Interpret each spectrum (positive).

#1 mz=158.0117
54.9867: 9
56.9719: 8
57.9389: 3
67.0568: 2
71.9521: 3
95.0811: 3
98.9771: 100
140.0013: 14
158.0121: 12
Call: Likely inorganic or metal-containing ion. Confidence 0.80. RT 6 s.

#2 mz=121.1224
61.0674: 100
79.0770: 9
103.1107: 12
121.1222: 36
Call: Tentative composition C6H17O2+. Much of the strong signal is not assigned to this ion. RT 16 s.

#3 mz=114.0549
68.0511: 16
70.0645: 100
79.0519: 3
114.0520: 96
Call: Candidate ion formulas, none certain: C5H8NO2+ 0.67. Mass differences fit CO2 to 70.0645. Small ions: 70.0645 C4H8N+. Possible markers: 70.0645 (proline immonium). RT 20 s.

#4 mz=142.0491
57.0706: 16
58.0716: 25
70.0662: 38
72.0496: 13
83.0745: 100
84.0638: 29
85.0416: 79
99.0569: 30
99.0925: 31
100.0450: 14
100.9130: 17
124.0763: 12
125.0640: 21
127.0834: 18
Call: No confident match or formula. RT 21 s.

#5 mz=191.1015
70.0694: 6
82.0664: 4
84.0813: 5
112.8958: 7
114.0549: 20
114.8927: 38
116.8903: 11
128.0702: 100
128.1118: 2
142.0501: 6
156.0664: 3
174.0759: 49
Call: Tentative composition C7H15N2O4+. Confidence 0.71. RT 21 s.
Fragment ions: m/z 84.0813 C5H10N+; m/z 114.0549 C5H8NO2+ (C2H7NO2 lost); m/z 128.0702 C6H10NO2+ (CH5NO2 lost); m/z 142.0501 C6H8NO3+ (CH7NO lost); m/z 174.0759 C7H12NO4+ (NH3 lost)

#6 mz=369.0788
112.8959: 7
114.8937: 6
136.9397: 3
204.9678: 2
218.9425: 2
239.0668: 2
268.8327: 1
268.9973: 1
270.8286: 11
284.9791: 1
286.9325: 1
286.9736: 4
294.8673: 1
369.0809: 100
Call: Likely inorganic or metal-containing ion. Confidence 0.65. RT 24 s.

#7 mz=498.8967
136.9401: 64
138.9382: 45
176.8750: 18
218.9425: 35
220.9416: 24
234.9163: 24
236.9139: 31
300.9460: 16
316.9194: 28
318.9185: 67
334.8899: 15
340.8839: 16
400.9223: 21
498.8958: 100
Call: Likely inorganic or metal-containing ion. Confidence 0.80. RT 25 s.

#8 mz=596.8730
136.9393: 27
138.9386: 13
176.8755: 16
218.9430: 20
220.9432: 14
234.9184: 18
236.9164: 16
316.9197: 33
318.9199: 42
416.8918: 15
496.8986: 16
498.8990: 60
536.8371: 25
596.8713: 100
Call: Likely inorganic or metal-containing ion. Confidence 0.80. RT 25 s.

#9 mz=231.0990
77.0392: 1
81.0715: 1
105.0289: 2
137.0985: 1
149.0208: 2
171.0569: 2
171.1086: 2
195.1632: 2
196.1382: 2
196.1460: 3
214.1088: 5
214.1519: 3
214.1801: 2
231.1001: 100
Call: Small ions: 77.0392 C6H5+. RT 26 s.

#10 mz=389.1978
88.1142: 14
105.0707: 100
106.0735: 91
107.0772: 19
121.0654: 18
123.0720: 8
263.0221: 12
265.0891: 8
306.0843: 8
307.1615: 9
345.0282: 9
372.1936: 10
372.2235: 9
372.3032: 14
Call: Small ions: 121.0654 C8H9O+, 105.0707 C8H9+. RT 31 s.

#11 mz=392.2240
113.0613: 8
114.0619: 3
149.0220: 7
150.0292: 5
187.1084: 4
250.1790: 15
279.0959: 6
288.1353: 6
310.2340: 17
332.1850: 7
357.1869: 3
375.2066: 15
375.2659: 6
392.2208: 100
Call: Mass differences fit H2O + NH3 to 357.1869. Small ions: 150.0292 C6H4N3O2+. RT 31 s.

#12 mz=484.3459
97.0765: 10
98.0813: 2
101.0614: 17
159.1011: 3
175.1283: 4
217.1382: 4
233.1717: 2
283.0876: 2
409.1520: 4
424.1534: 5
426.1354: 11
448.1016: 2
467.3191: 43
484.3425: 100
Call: Mass differences fit NH3 to 467.3191. Small ions: 97.0765 C5H9N2+. RT 32 s.

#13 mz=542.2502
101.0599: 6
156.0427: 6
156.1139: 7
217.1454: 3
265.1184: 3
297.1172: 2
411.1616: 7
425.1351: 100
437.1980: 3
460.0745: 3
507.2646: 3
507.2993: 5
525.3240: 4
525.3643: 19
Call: Candidate ion formulas, none certain: C26H41NO9P+ 0.09. Small ions: 101.0599 C5H9O2+. RT 32 s.

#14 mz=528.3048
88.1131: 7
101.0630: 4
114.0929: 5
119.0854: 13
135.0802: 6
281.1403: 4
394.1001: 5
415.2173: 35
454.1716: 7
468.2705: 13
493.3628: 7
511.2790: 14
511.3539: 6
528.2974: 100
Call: Mass differences fit NH3 to 511.2790. Small ions: 119.0854 C9H11+, 88.1131 C5H14N+. RT 43 s.

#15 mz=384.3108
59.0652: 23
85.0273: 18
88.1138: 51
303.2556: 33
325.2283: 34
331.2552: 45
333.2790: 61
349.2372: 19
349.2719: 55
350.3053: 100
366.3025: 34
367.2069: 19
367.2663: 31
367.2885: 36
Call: Candidate ion formulas, none certain: C22H42NO4+ 0.82. If right, neutral C22H41NO4, [M+H]+. If C22H42NO4+: main product ions: 366.3025 C22H40NO3+, 349.2719 C22H37O3+. RT 58 s.

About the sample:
Source: Homo sapiens
Study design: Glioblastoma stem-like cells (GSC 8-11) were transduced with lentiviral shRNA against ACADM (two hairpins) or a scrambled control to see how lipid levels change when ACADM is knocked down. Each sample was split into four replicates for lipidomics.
Genotype: ACADM knockdown (shACADM6)
Strain: GSC 8-11
Material: cultured cells
Data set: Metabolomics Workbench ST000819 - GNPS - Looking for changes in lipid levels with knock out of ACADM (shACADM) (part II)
